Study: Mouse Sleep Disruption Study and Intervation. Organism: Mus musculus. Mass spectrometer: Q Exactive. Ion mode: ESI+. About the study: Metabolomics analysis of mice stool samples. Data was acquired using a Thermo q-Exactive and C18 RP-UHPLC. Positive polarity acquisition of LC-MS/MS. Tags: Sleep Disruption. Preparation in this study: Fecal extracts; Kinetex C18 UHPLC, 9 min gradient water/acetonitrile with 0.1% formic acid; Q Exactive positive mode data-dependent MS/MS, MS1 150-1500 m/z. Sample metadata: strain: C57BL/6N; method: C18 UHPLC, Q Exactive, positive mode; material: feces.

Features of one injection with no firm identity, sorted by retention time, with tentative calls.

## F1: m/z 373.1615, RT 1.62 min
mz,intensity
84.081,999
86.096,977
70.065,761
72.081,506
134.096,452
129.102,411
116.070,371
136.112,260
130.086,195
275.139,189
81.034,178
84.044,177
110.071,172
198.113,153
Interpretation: Small ions: 136.112 C9H14N+, 134.096 C9H12N+, 116.070 C5H10NO2+, 86.096 C5H12N+, 84.081 C5H10N+, 84.044 C4H6NO+, 72.081 C4H10N+, 70.065 C4H8N+. Formula: undetermined. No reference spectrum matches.

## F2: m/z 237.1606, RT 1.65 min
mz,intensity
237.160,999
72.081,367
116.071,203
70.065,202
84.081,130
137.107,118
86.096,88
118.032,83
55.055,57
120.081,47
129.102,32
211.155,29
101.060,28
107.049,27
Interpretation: Ion formula probably C13H21N2O2+.
Peak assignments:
55.055 C4H7+
70.065 C4H8N+
72.081 C4H10N+
84.081 C5H10N+
86.096 C5H12N+
101.060 C5H9O2+
107.049 C7H7O+
116.071 C5H10NO2+
120.081 C8H10N+
129.102 C6H13N2O+
137.107 C8H13N2+
237.160 C13H21N2O2+ precursor

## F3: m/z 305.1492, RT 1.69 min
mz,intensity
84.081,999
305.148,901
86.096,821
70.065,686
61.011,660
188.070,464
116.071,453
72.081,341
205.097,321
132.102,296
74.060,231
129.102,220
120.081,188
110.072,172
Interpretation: C16H21N2O4+; most likely C16H20N2O4 as [M+H]+. No structure assigned.
Peak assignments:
70.065 C4H8N+
72.081 C4H10N+
74.060 C3H8NO+
84.081 C5H10N+
86.096 C5H12N+
116.071 C5H10NO2+
120.081 C8H10N+
129.102 C6H13N2O+
132.102 C6H14NO2+
188.070 C11H10NO2+
205.097 C11H13N2O2+
305.148 C16H21N2O4+ precursor

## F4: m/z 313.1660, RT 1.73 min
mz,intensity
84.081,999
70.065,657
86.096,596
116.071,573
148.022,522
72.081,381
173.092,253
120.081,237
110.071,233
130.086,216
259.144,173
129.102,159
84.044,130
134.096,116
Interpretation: Small ions: 134.096 C9H12N+, 120.081 C8H10N+, 116.071 C5H10NO2+, 86.096 C5H12N+, 84.081 C5H10N+, 84.044 C4H6NO+, 72.081 C4H10N+, 70.065 C4H8N+. Ranked ion formulas (unconfirmed): C17H21N4O2+ (score 0.12, explains 78%). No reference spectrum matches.

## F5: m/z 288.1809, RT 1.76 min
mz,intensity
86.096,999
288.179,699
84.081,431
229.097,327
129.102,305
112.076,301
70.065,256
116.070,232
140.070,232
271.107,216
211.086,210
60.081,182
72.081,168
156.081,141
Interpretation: C14H26NO5+; most likely C14H25NO5 as [M+H]+. No structure assigned. This scan alone may not settle the call.
Peak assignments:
60.081 C3H10N+
70.065 C4H8N+
72.081 C4H10N+
84.081 C5H10N+
86.096 C5H12N+
112.076 C6H10NO+
116.070 C5H10NO2+
140.070 C7H10NO2+
156.081 C11H10N+
288.179 C14H26NO5+ precursor

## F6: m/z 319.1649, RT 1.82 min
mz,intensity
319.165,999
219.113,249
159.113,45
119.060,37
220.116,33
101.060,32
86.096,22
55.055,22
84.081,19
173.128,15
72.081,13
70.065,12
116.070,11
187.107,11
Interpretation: Ion formula probably C17H23N2O4+.
Structure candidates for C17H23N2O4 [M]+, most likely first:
O=C(O)CCCCn1c[n+](CCCCC(=O)O)c2ccccc21 (in silico), p=0.15
other, p=0.85
Peak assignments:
55.055 C4H7+
70.065 C4H8N+
72.081 C4H10N+
84.081 C5H10N+
86.096 C5H12N+
101.060 C5H9O2+
116.070 C5H10NO2+
119.060 C7H7N2+
159.113 C7H15N2O2+
173.128 C8H17N2O2+
187.107 C8H15N2O3+
219.113 C12H15N2O2+
319.165 C17H23N2O4+ precursor

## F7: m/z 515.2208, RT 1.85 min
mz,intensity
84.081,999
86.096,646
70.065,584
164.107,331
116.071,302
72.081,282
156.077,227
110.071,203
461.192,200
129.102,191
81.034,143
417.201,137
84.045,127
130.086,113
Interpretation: Neutral losses: 3 H2O to 461.192. Small ions: 116.071 C5H10NO2+, 86.096 C5H12N+, 84.081 C5H10N+, 84.045 C4H6NO+, 72.081 C4H10N+, 70.065 C4H8N+. Formula: undetermined. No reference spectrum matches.

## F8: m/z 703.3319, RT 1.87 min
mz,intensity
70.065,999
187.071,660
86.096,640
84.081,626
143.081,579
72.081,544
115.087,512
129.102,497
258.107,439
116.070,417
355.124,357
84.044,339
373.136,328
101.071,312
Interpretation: Small ions: 116.070 C5H10NO2+, 115.087 C5H11N2O+, 101.071 C4H9N2O+, 86.096 C5H12N+, 84.081 C5H10N+, 84.044 C4H6NO+, 72.081 C4H10N+, 70.065 C4H8N+. Formula: undetermined. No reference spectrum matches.

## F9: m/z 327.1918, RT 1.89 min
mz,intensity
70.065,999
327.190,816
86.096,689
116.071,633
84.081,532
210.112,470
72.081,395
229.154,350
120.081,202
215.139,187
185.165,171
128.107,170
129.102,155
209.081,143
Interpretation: Ranked ion formulas (unconfirmed): C16H27N2O5+ (score 0.81, explains 93%). The first would be C16H26N2O5 as [M+H]+. If C16H27N2O5+: peaks explained: 229.154 C11H21N2O3+, 215.139 C10H19N2O3+, 210.112 C11H16NO3+, 209.081 C11H13O4+, 185.165 C10H21N2O+, 129.102 C6H13N2O+, 128.107 C7H14NO+, 120.081 C8H10N+, 116.071 C5H10NO2+, 86.096 C5H12N+, 84.081 C5H10N+, 72.081 C4H10N+, 70.065 C4H8N+. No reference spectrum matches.

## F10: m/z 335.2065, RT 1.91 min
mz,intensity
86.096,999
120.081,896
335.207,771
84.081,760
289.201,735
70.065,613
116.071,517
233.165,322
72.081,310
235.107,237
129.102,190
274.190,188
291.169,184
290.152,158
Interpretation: Neutral losses: CH2O2 to 289.201. Ranked ion formulas (unconfirmed): C17H27N4O3+ (score 0.59, explains 100%). The first would be C17H26N4O3 as [M+H]+. If C17H27N4O3+: assigned ions: 291.169 C16H23N2O3+, 290.152 C15H20N3O3+, 289.201 C16H25N4O+, 274.190 C16H24N3O+, 235.107 C12H15N2O3+, 233.165 C14H21N2O+, 129.102 C6H13N2O+, 120.081 C8H10N+, 116.071 C5H10NO2+, 86.096 C5H12N+, 84.081 C5H10N+, 72.081 C4H10N+, 70.065 C4H8N+. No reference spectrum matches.

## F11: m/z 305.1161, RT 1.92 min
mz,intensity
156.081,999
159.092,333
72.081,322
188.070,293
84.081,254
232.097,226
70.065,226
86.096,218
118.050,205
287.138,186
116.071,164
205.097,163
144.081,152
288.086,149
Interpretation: Small ions: 156.081 C11H10N+, 144.081 C10H10N+, 118.050 C4H8NO3+, 116.071 C5H10NO2+, 86.096 C5H12N+, 84.081 C5H10N+, 72.081 C4H10N+, 70.065 C4H8N+. Formula: undetermined. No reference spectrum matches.

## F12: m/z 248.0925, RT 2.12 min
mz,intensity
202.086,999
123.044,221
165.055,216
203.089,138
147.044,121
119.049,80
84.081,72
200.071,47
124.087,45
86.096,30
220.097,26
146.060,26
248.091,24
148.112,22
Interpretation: C13H14NO4+; most likely C13H13NO4 as [M+H]+. No structure assigned.
Structure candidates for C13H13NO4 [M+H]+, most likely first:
2-(but-2-ynoylamino)-3-(4-hydroxyphenyl)propanoic acid, CC#CC(=O)NC(Cc1ccc(O)cc1)C(=O)O, p=0.40
other, p=0.60
Peak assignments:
84.081 C5H10N+
119.049 C8H7O+
123.044 C7H7O2+
147.044 C9H7O2+
165.055 C9H9O3+ loss of C4H5NO
200.071 C12H10NO2+ loss of CH4O2
202.086 C12H12NO2+ loss of CH2O2
248.091 C13H14NO4+ precursor

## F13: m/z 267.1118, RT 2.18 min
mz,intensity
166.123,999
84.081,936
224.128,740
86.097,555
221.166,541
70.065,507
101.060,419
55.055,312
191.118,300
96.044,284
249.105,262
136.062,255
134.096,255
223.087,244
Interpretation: Small ions: 134.096 C9H12N+, 86.097 C5H12N+, 84.081 C5H10N+, 70.065 C4H8N+, 55.055 C4H7+. Formula: undetermined. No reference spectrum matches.

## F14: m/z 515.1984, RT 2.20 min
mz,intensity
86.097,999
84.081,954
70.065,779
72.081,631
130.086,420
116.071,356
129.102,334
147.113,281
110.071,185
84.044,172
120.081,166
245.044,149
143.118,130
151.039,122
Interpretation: Small ions: 120.081 C8H10N+, 116.071 C5H10NO2+, 86.097 C5H12N+, 84.081 C5H10N+, 84.044 C4H6NO+, 72.081 C4H10N+, 70.065 C4H8N+. Formula: undetermined. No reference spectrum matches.

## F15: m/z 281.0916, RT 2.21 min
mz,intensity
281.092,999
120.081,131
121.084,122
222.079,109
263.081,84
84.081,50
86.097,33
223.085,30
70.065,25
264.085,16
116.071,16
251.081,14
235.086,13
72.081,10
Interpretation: C16H13N2O3+; most likely C16H12N2O3 as [M+H]+. No structure assigned.

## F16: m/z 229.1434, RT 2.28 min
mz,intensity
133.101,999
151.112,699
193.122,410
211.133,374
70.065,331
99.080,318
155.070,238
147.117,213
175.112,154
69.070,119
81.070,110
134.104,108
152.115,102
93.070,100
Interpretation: Neutral losses: H2O to 211.133, 2 H2O to 193.122, 3 H2O to 175.112. Small ions: 93.070 C7H9+, 81.070 C6H9+, 70.065 C4H8N+, 69.070 C5H9+. Formula: undetermined. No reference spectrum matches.

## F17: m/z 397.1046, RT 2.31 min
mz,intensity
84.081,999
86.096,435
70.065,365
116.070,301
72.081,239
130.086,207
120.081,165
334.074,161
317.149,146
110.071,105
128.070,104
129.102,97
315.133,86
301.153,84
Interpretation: Neutral losses: SO3 to 317.149. Small ions: 120.081 C8H10N+, 116.070 C5H10NO2+, 86.096 C5H12N+, 84.081 C5H10N+, 72.081 C4H10N+, 70.065 C4H8N+. Ranked ion formulas (unconfirmed): C17H21N2O7S+ (score 0.10, explains 93%). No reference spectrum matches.

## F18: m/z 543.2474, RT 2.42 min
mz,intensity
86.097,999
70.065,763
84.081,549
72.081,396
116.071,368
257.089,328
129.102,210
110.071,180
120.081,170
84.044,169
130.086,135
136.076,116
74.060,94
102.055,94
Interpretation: Small ions: 120.081 C8H10N+, 116.071 C5H10NO2+, 102.055 C4H8NO2+, 86.097 C5H12N+, 84.081 C5H10N+, 84.044 C4H6NO+, 74.060 C3H8NO+, 72.081 C4H10N+, 70.065 C4H8N+. Formula: undetermined. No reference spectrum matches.

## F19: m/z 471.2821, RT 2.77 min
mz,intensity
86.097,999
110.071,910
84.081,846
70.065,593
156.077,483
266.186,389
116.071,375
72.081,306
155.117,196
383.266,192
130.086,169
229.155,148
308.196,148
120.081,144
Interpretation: Ion formula probably C22H39N4O7+. This spectrum alone may not be enough to confirm it.
Peak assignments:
70.065 C4H8N+
72.081 C4H10N+
84.081 C5H10N+
86.097 C5H12N+
110.071 C5H8N3+
116.071 C5H10NO2+
120.081 C8H10N+
155.117 C8H15N2O+
156.077 C6H10N3O2+
229.155 C11H21N2O3+
266.186 C14H24N3O2+
308.196 C16H26N3O3+
383.266 C19H35N4O4+ loss of C3H4O3

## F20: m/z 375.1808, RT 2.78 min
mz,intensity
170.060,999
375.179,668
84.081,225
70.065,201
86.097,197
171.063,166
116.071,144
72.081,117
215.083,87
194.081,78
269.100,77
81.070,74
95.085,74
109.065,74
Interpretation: Small ions: 116.071 C5H10NO2+, 95.085 C7H11+, 86.097 C5H12N+, 84.081 C5H10N+, 81.070 C6H9+, 72.081 C4H10N+, 70.065 C4H8N+. Formula: undetermined. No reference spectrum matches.

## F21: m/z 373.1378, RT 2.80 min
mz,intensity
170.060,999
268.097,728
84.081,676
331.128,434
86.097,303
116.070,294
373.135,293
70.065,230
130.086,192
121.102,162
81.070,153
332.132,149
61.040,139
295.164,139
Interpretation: Neutral losses: C2H2O to 331.128, C8H13NO5 to 170.060. Ranked ion formulas (unconfirmed): C19H21N2O6+ (score 0.75, explains 92%). The first would be C19H20N2O6 as [M+H]+. If C19H21N2O6+: fragments: 331.128 C17H19N2O5+, 268.097 C16H14NO3+, 170.060 C11H8NO+, 121.102 C9H13+, 116.070 C5H10NO2+, 86.097 C5H12N+, 84.081 C5H10N+, 81.070 C6H9+, 70.065 C4H8N+. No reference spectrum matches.

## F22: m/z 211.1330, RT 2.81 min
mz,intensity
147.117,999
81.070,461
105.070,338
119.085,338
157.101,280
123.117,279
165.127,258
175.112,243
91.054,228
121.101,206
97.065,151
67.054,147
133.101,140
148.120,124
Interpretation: Tentatively the lipid FA 12:2;O2 (C12H20O4, [M+H-H2O]+).
Peak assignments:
67.054 C5H7+
81.070 C6H9+
91.054 C7H7+
97.065 C6H9O+
105.070 C8H9+
119.085 C9H11+ loss of C3H8O3
121.101 C9H13+ loss of C3H6O3
123.117 C9H15+ loss of C3H4O3
133.101 C10H13+ loss of C2H6O3
147.117 C11H15+ loss of CH2O2 + H2O
157.101 C12H13+ loss of 3 H2O
165.127 C11H17O+ loss of CH2O2
175.112 C12H15O+ loss of 2 H2O

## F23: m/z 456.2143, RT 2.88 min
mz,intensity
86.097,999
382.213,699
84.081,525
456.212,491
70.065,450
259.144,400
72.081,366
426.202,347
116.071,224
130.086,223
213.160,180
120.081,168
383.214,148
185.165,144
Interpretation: Neutral losses: CH2O to 426.202, C2H2O3 to 382.213. Small ions: 120.081 C8H10N+, 116.071 C5H10NO2+, 86.097 C5H12N+, 84.081 C5H10N+, 72.081 C4H10N+, 70.065 C4H8N+. Formula: undetermined. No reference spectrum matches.

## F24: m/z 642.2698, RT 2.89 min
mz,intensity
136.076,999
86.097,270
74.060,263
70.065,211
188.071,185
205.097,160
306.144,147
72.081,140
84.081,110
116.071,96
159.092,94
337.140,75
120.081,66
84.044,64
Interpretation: C31H40N5O10+; most likely C31H39N5O10 as [M+H]+. No structure assigned.
Structure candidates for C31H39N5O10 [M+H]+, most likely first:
CC(O)C(=O)NC(C(=O)NC(Cc1ccc(O)cc1)C(=O)NC(C(=O)NC(Cc1c[nH]c2ccccc12)C(=O)O)C(C)O)C(C)O (in silico), p=0.10
other, p=0.90
Peak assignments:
70.065 C4H8N+
72.081 C4H10N+
74.060 C3H8NO+
84.044 C4H6NO+
84.081 C5H10N+
86.097 C5H12N+
116.071 C5H10NO2+
120.081 C8H10N+
136.076 C8H10NO+
159.092 C10H11N2+
188.071 C11H10NO2+
205.097 C11H13N2O2+
306.144 C15H20N3O4+
337.140 C16H21N2O6+

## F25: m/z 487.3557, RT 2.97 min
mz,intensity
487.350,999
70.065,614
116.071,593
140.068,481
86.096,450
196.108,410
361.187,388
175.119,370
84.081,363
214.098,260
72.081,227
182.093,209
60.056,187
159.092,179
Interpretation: Small ions: 116.071 C5H10NO2+, 86.096 C5H12N+, 84.081 C5H10N+, 72.081 C4H10N+, 70.065 C4H8N+. Formula: undetermined. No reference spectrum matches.

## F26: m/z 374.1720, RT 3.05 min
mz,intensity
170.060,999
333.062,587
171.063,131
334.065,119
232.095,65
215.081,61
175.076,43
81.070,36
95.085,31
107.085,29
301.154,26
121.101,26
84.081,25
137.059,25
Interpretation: Ion formula probably C19H24N3O5+. This scan alone may not settle the call.
Peak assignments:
170.060 C11H8NO+
175.076 C11H11O2+
215.081 C12H11N2O2+

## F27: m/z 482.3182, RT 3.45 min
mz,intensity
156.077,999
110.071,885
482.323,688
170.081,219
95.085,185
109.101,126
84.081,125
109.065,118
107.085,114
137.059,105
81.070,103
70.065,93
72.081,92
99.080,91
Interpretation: Small ions: 109.101 C8H13+, 107.085 C8H11+, 95.085 C7H11+, 84.081 C5H10N+, 81.070 C6H9+, 72.081 C4H10N+, 70.065 C4H8N+. Ranked ion formulas (unconfirmed): C25H44N3O6+ (score 0.12, explains 100%). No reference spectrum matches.

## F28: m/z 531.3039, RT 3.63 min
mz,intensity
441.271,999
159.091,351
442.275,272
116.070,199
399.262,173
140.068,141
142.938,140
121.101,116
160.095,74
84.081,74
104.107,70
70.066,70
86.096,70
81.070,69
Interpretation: C27H44N2NaO7+; most likely C27H44N2O7 as [M+Na]+. No structure assigned. Another ion of the same compound would help confirm this.
Peak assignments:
70.066 C4H8N+
81.070 C6H9+
84.081 C5H10N+
86.096 C5H12N+
104.107 C5H14NO+
116.070 C5H10NO2+
121.101 C9H13+
140.068 C5H11NNaO2+
159.091 C10H11N2+
399.262 C22H36N2NaO3+

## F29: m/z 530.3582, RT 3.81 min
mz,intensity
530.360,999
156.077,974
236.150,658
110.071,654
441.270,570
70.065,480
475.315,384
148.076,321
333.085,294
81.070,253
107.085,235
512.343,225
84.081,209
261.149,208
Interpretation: Tentatively His-CDCA, CC(CCC(=O)NC(Cc1cnc[nH]1)C(=O)O)C1CCC2C3C(O)CC4CC(O)CCC4(C)C3CCC12C or a related isomer (C30H47N3O5, [M+H]+).
Peak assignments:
70.065 C4H8N+
81.070 C6H9+
84.081 C5H10N+
107.085 C8H11+
110.071 C5H8N3+
148.076 C9H10NO+
156.077 C6H10N3O2+
236.150 C10H22NO5+
261.149 C16H21O3+
475.315 C27H43N2O5+ loss of C3H5N
530.360 C30H48N3O5+ precursor
